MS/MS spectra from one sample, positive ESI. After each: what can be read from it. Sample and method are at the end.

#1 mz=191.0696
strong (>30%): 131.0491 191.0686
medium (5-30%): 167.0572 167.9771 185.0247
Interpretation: C11H11O3+; most likely C11H10O3 as [M+H]+. No structure assigned. RT 177 s.
Peak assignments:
- 131.0491 = C9H7O+ (C2H4O2 lost)
- 191.0686 = C11H11O3+ (precursor)

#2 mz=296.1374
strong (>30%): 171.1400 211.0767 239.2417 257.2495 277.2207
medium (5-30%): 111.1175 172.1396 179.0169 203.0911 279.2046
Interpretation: Small ions: 111.1175 C8H15+. RT 283 s.

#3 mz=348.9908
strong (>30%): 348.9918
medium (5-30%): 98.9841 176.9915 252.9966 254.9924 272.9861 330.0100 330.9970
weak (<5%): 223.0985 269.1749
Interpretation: Ion formula C9H18Cl3NaO4P+; adduct and structure open. This ion alone may not settle the call. RT 299 s.

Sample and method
MS platform: maXis
Run type: blank
Data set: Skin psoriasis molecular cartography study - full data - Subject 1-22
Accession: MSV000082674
